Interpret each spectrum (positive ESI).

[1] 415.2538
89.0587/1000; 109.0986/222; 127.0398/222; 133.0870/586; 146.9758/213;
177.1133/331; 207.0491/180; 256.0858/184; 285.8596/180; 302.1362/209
[M+H]+ of C18H38O10; best candidate, uncertain: Nonaethylene glycol, OCCOCCOCCOCCOCCOCCOCCOCCOCCO. Some main peaks are unassigned, so the spectrum may be mixed. Retention 1.4 min.

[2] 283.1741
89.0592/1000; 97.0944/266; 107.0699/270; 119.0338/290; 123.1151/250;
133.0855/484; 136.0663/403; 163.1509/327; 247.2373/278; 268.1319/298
Ion formula probably C12H27O7+. A better scan would help confirm this. Some main peaks are unassigned, so the spectrum may be mixed. Retention 1.3 min.

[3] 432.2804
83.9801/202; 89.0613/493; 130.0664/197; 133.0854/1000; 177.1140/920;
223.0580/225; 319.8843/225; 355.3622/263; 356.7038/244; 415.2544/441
Ion formula probably C18H42NO10+. Retention 1.3 min.

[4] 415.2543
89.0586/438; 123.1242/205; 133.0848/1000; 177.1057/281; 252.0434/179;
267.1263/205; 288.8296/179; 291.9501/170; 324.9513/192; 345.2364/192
[M+H]+ of C18H38O10; best candidate, uncertain: Nonaethylene glycol, OCCOCCOCCOCCOCCOCCOCCOCCOCCO. Some main peaks are unassigned, so the spectrum may be mixed. Retention 1.4 min.

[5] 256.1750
83.0466/69; 89.0583/487 C4H9O2+; 95.0862/81; 133.0852/330 C6H13O3+; 142.0634/74;
153.1428/65; 172.9903/81; 177.1112/298 C8H17O4+ loss of C2H9NO2; 239.1485/1000 C10H23O6+ loss of NH3; 253.9330/86
Ion formula probably C10H26NO6+. (p = 0.77). Retention 1.2 min.
Chance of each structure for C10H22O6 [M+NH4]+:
  pentaethylene glycol, OCCOCCOCCOCCOCCO (21%)
  not listed (79%)

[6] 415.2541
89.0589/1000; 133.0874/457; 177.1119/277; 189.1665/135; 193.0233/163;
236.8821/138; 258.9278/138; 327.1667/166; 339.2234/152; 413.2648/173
[M+H]+ of C18H38O10; best candidate, uncertain: Nonaethylene glycol, OCCOCCOCCOCCOCCOCCOCCOCCOCCO. Retention 1.3 min.

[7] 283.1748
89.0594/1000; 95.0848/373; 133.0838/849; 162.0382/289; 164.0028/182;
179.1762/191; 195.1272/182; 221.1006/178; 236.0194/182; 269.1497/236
Low-mass fragments fit 89.0594 C4H9O2+. Often a marker: 89.0594 (polyethylene glycol unit); isomers are possible. Formula: undetermined. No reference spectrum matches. Retention 1.3 min.

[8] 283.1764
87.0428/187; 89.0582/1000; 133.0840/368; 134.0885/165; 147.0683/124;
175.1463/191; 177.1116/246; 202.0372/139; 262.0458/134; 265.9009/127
Ion formula probably C12H27O7+. A better scan would help confirm this. Some main peaks are unassigned, so the spectrum may be mixed. Retention 1.3 min.

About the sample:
Sample origin: Homo sapiens
Mass spectrometer: maXis
Study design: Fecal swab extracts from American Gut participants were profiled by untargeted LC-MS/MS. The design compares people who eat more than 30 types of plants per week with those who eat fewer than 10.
Material: feces (swab extract)
Extract: 90% ethanol-water
Data set: AMG Veg 500 09222016
MassIVE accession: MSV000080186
